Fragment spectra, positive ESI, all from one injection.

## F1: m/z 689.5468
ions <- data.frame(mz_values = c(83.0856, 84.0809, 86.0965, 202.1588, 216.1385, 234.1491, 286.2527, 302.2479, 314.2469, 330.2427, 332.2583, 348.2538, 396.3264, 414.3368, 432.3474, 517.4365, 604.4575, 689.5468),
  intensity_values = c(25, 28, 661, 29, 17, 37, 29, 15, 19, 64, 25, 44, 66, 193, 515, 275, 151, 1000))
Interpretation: Best ion formula, uncertain: C41H73N2O6+. (p = 0.59). It comes off at 9.0 min.
Annotated peaks: 689.5468 precursor; 604.4575 C36H62NO6+ (loss of C5H11N); 517.4365 C32H57N2O3+; 432.3474 C27H46NO3+; 414.3368 C27H44NO2+; 396.3264 C27H42NO+; 348.2538 C21H34NO3+; 330.2427 C21H32NO2+; 286.2527 C20H32N+; 234.1491 C14H20NO2+; 202.1588 C14H20N+; 86.0965 C5H12N+; 84.0809 C5H10N+

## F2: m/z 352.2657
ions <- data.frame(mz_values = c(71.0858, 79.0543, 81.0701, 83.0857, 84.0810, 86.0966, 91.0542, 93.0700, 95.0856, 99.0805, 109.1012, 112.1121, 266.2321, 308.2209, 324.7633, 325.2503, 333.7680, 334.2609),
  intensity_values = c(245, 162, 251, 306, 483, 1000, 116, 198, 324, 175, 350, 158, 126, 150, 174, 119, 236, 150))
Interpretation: Best ion formula, uncertain: C21H36NO3+. The selected precursor is its M+2 isotope peak. (p = 0.63). It comes off at 9.1 min.

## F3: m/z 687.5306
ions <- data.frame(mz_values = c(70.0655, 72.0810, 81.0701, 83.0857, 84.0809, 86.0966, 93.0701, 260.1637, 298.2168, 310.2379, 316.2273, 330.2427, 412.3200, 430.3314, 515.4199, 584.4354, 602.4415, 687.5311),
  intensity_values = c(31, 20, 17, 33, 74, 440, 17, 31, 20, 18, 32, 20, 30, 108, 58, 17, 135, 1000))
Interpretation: Best ion formula, uncertain: C41H71N2O6+. (p = 0.57). It comes off at 9.1 min.
Annotated peaks: 687.5311 precursor; 602.4415 C36H60NO6+ (loss of C5H11N); 515.4199 C32H55N2O3+; 430.3314 C27H44NO3+; 412.3200 C27H42NO2+; 330.2427 C21H32NO2+; 316.2273 C20H30NO2+; 310.2379 C18H32NO3+; 298.2168 C20H28NO+; 260.1637 C16H22NO2+; 86.0966 C5H12N+; 84.0809 C5H10N+; 83.0857 C6H11+; 72.0810 C4H10N+; 70.0655 C4H8N+

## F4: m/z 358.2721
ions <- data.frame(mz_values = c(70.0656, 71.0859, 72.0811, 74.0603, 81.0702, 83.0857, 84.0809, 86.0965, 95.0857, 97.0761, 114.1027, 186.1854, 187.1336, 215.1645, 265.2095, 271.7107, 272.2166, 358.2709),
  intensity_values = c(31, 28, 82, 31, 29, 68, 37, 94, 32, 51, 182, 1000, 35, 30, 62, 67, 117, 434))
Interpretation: Low-mass fragments fit 114.1027 C5H12N3+, 97.0761 C5H9N2+, 86.0965 C5H12N+, 83.0857 C6H11+, 72.0811 C4H10N+. It comes off at 9.1 min.

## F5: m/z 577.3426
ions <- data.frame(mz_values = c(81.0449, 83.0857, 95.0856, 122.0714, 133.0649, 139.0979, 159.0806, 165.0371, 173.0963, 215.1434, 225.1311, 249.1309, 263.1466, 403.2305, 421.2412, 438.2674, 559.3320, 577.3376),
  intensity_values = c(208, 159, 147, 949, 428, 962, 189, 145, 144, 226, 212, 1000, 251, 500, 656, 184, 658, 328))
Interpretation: Neutral losses: H2O to 559.3320. Low-mass fragments fit 139.0979 C6H11N4+, 122.0714 C6H8N3+, 95.0856 C7H11+, 83.0857 C6H11+, 81.0449 C4H5N2+. Candidate ion formulas, none certain: C30H49N4O5S+ (score 0.27, explains 100%). It comes off at 9.1 min.

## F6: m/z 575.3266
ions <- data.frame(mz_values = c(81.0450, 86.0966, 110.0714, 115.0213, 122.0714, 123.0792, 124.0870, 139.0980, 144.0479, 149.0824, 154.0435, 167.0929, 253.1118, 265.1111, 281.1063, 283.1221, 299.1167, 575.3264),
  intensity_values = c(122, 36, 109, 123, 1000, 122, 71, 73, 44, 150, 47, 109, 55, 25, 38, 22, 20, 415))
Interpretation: Low-mass fragments fit 167.0929 C7H11N4O+, 149.0824 C7H9N4+, 139.0980 C6H11N4+, 124.0870 C6H10N3+, 122.0714 C6H8N3+, 110.0714 C5H8N3+, 81.0450 C4H5N2+. Candidate ion formulas, none certain: C30H47N4O5S+ (score 0.21, explains 100%). It comes off at 9.1 min.

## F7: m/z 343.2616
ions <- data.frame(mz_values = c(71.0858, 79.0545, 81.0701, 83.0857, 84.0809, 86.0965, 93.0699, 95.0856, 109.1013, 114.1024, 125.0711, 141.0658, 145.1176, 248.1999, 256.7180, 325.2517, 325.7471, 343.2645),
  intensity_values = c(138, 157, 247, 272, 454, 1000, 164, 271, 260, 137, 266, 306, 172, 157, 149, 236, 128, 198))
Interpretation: Neutral losses: H2O to 325.2517. Low-mass fragments fit 141.0658 C6H9N2O2+, 125.0711 C6H9N2O+, 114.1024 C5H12N3+, 109.1013 C8H13+, 95.0856 C7H11+, 93.0699 C7H9+, 86.0965 C5H12N+, 84.0809 C5H10N+, 83.0857 C6H11+, 81.0701 C6H9+, 79.0545 C6H7+, 71.0858 C5H11+. Often a marker: 86.0965 (leucine or isoleucine immonium), 84.0809 (lysine or pipecolate immonium); isomers are possible. It comes off at 9.2 min.

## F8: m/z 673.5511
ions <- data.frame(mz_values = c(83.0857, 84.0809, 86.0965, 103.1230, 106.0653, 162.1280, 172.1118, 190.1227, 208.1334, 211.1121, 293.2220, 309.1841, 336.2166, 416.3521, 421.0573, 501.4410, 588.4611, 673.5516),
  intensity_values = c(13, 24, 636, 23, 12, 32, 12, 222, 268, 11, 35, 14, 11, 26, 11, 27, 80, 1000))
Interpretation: Best ion formula, uncertain: C41H73N2O5+. Class: Carboxylic acids and derivatives. (p = 0.62). It comes off at 9.3 min.
Annotated peaks: 673.5516 precursor; 588.4611 C36H62NO5+ (loss of C5H11N); 501.4410 C32H57N2O2+; 416.3521 C27H46NO2+; 293.2220 C17H29N2O2+; 208.1334 C12H18NO2+; 190.1227 C12H16NO+; 162.1280 C11H16N+; 86.0965 C5H12N+
Possible structures for C41H72N2O5 [M+H]+ (probability): CCCCCCCCCCCCCCCCCCCCCCCCCC(=O)NC(CC(C)C)C(=O)NC(Cc1ccc(O)cc1)C(=O)O (in silico) (0.04); CCC=CCC=CCC=CCC=CCCCCCCCCCCC(=O)OC(CCCCC)CCCCCC(=O)NC(CCCN)C(=O)O (0.04); CCC=CCC=CCC=CCC=CCCCCC(=O)OC(CCCCCCCCC)CCCCCCCC(=O)NC(CCCN)C(=O)O (0.03); other (0.89)

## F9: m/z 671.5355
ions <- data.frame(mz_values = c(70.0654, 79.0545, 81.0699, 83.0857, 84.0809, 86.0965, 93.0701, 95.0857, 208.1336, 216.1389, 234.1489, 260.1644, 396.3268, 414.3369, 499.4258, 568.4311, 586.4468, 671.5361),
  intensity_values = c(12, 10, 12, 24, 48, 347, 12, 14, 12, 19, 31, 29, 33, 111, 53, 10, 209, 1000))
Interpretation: Candidate ion formulas, none certain: C41H71N2O5+ (score 0.79, explains 97%). Top candidate: [M+H]+ of C41H70N2O5. Under C41H71N2O5+: fragments: 586.4468 C36H60NO5+, 499.4258 C32H55N2O2+, 414.3369 C27H44NO2+, 396.3268 C27H42NO+, 260.1644 C16H22NO2+, 234.1489 C14H20NO2+, 216.1389 C14H18NO+, 95.0857 C7H11+, 86.0965 C5H12N+, 84.0809 C5H10N+, 83.0857 C6H11+. It comes off at 9.3 min.

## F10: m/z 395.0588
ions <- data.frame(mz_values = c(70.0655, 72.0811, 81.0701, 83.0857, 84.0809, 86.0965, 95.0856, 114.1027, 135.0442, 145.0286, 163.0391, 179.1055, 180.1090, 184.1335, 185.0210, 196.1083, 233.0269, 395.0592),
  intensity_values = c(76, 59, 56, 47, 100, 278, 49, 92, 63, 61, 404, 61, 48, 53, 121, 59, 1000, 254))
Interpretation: Low-mass fragments fit 114.1027 C5H12N3+, 86.0965 C5H12N+, 84.0809 C5H10N+, 81.0701 C6H9+, 72.0811 C4H10N+, 70.0655 C4H8N+. Often a marker: 86.0965 (leucine or isoleucine immonium); isomers are possible. Candidate ion formulas, none certain: C14H15N6O4S2+ (score 0.36, explains 96%). It comes off at 9.3 min.

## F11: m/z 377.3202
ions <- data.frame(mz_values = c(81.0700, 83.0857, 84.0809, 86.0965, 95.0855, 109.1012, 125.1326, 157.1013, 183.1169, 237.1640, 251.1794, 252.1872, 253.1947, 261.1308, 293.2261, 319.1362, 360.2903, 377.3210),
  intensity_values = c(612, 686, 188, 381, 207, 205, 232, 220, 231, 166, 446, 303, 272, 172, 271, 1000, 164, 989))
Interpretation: Low-mass fragments fit 157.1013 C12H13+, 125.1326 C9H17+, 109.1012 C8H13+, 95.0855 C7H11+, 86.0965 C5H12N+, 84.0809 C5H10N+, 83.0857 C6H11+, 81.0700 C6H9+. Often a marker: 86.0965 (leucine or isoleucine immonium), 84.0809 (lysine or pipecolate immonium); isomers are possible. It comes off at 9.4 min.

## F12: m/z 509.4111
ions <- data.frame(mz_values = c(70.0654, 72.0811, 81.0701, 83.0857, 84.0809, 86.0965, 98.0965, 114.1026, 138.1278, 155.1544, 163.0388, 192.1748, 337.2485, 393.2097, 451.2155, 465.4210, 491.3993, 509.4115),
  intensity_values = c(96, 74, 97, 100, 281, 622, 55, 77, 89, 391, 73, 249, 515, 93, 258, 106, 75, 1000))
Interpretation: The ion is C33H53N2O2+. A better scan would help confirm this. (p = 0.93). It comes off at 9.4 min.
Annotated peaks: 509.4115 precursor; 491.3993 C33H51N2O+ (loss of H2O); 465.4210 C32H53N2+ (loss of CO2); 192.1748 C13H22N+; 155.1544 C9H19N2+; 138.1278 C9H16N+; 98.0965 C6H12N+; 86.0965 C5H12N+; 84.0809 C5H10N+; 83.0857 C6H11+; 81.0701 C6H9+; 72.0811 C4H10N+; 70.0654 C4H8N+

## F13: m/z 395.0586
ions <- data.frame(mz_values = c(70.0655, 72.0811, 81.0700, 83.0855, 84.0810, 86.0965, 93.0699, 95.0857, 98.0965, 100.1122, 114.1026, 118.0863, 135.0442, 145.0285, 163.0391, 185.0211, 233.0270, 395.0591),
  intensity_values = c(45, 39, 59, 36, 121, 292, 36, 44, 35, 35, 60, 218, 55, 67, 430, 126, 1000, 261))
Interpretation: Low-mass fragments fit 118.0863 C5H12NO2+, 114.1026 C5H12N3+, 86.0965 C5H12N+, 84.0810 C5H10N+, 81.0700 C6H9+. Often a marker: 86.0965 (leucine or isoleucine immonium); isomers are possible. Candidate ion formulas, none certain: C14H15N6O4S2+ (score 0.22, explains 97%). It comes off at 9.5 min.

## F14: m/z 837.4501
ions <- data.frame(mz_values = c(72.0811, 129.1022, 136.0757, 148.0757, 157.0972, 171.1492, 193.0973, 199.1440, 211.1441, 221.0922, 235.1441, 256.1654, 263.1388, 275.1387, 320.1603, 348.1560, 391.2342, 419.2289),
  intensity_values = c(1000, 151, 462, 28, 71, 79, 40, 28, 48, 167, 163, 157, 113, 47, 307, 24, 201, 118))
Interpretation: Likely formula C21H30N4O5 ([2M+H]+, ion C42H61N8O10+). This ion alone may not settle the call. (p = 0.80). It comes off at 9.5 min.
Annotated peaks: 320.1603 C16H22N3O4+; 275.1387 C15H19N2O3+; 263.1388 C14H19N2O3+; 256.1654 C12H22N3O3+; 235.1441 C13H19N2O2+; 221.0922 C11H13N2O3+; 211.1441 C11H19N2O2+; 171.1492 C9H19N2O+; 157.0972 C7H13N2O2+; 136.0757 C8H10NO+; 129.1022 C6H13N2O+; 72.0811 C4H10N+

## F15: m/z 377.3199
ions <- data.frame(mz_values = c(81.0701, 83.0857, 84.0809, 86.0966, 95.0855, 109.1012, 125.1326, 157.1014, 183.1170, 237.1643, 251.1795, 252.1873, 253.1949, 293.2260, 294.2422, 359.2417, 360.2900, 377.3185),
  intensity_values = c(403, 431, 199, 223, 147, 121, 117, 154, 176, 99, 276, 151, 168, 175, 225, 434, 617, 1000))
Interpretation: Low-mass fragments fit 157.1014 C12H13+, 125.1326 C9H17+, 109.1012 C8H13+, 95.0855 C7H11+, 86.0966 C5H12N+, 84.0809 C5H10N+, 83.0857 C6H11+, 81.0701 C6H9+. Often a marker: 86.0966 (leucine or isoleucine immonium), 84.0809 (lysine or pipecolate immonium); isomers are possible. It comes off at 9.6 min.

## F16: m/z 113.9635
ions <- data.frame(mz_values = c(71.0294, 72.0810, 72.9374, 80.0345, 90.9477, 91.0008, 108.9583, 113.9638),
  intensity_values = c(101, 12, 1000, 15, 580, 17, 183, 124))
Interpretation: Likely iron adduct ion: FeC2H4NO+. (p = 0.97). It comes off at 9.6 min.

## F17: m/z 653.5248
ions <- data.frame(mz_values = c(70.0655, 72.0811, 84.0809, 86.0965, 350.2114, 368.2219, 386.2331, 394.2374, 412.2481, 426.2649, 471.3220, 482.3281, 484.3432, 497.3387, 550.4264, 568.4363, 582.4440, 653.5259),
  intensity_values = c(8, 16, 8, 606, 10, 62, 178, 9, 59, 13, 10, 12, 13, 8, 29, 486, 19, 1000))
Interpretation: Low-mass fragments fit 86.0965 C5H12N+. Often a marker: 86.0965 (leucine or isoleucine immonium); isomers are possible. Candidate ion formulas, none certain: C41H69N2O4+ (score 0.21, explains 92%). It comes off at 9.6 min.

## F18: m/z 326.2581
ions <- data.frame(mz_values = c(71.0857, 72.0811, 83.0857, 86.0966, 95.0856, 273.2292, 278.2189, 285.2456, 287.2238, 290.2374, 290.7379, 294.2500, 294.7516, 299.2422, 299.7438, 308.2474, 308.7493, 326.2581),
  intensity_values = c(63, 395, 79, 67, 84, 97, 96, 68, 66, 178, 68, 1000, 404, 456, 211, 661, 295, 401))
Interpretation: Neutral losses: H2O to 308.2474, 2 H2O to 290.2374. Low-mass fragments fit 95.0856 C7H11+, 86.0966 C5H12N+, 83.0857 C6H11+, 72.0811 C4H10N+, 71.0857 C5H11+. It comes off at 9.6 min.

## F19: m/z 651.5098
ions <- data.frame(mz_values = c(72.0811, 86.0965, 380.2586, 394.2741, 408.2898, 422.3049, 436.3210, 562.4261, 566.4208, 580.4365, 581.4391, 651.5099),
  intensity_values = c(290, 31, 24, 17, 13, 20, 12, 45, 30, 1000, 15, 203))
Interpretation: Low-mass fragments fit 72.0811 C4H10N+. Candidate ion formulas, none certain: C41H67N2O4+ (score 0.25, explains 96%). It comes off at 9.6 min.

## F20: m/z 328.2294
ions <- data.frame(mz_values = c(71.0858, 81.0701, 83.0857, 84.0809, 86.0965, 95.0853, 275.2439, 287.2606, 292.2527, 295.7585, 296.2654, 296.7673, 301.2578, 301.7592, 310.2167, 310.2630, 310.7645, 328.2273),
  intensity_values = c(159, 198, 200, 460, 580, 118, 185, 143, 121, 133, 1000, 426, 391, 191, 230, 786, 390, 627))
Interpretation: Neutral losses: HCl to 292.2527. Low-mass fragments fit 95.0853 C7H11+, 86.0965 C5H12N+, 84.0809 C5H10N+, 83.0857 C6H11+, 81.0701 C6H9+, 71.0858 C5H11+. Often a marker: 86.0965 (leucine or isoleucine immonium), 84.0809 (lysine or pipecolate immonium); isomers are possible. It comes off at 9.6 min.

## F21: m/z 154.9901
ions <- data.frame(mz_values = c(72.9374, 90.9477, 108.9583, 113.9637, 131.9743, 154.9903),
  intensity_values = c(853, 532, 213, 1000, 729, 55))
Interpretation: Likely inorganic or metal-containing ion. (p = 0.80). It comes off at 9.6 min.

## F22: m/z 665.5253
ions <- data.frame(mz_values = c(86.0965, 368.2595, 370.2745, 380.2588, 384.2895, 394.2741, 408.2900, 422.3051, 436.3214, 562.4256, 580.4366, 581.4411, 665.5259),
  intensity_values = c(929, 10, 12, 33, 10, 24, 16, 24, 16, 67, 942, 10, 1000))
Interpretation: Best ion formula, uncertain: C42H69N2O4+. (p = 0.64). It comes off at 9.6 min.
Annotated peaks: 665.5259 precursor; 580.4366 C37H58NO4+ (loss of C5H11N); 562.4256 C37H56NO3+; 86.0965 C5H12N+
Possible structures for C42H68N2O4 [M+H]+ (probability): CNC(C)(C)CNCCC12CCC3C(CCC4C3(C)CCC3C(C)C(CC(=O)C5CC(C(=O)O)C5C)CCC34C)C1=C(C(C)C)C(=O)C2 (0.17); CNC(C)(C)CNCCC12CCC3C(CCC4C3CCC3C(C)(C)C(CC(=O)C5CC(C(=O)O)C5C)CCC43C)C1=C(C(C)C)C(=O)C2 (0.05); other (0.78)

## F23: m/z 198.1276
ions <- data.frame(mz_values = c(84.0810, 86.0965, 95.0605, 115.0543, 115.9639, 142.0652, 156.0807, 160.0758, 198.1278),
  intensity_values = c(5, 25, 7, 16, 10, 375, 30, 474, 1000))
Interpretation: The ion is C14H16N+. It comes off at 9.7 min.

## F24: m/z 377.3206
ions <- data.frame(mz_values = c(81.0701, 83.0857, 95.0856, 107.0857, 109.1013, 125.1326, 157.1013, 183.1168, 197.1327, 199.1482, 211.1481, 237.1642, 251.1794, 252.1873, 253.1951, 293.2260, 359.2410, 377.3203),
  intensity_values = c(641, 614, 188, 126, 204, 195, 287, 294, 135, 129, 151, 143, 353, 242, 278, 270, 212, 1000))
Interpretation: Low-mass fragments fit 157.1013 C12H13+, 125.1326 C9H17+, 109.1013 C8H13+, 107.0857 C8H11+, 95.0856 C7H11+, 83.0857 C6H11+, 81.0701 C6H9+. It comes off at 9.7 min.

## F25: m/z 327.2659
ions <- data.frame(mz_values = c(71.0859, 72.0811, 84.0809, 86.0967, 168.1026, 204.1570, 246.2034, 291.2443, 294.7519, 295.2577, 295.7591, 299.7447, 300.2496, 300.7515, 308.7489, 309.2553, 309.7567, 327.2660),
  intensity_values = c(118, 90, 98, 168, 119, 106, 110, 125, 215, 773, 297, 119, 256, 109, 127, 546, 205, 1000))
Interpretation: Neutral losses: H2O to 309.2553, 2 H2O to 291.2443. Low-mass fragments fit 168.1026 C9H14NO2+, 86.0967 C5H12N+, 84.0809 C5H10N+, 72.0811 C4H10N+, 71.0859 C5H11+. Often a marker: 86.0967 (leucine or isoleucine immonium); isomers are possible. It comes off at 9.7 min.

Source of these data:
Sample origin: Ampelomyces
Instrument: Q Exactive
Preparation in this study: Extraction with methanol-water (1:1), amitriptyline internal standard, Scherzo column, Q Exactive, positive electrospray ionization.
This injection: method: Scherzo column, positive ESI, Q Exactive; material: fungal Mycelia; time: 24 h; extract: methanol-water (1:1)
Project: Tomato Endophyte Positive Mode
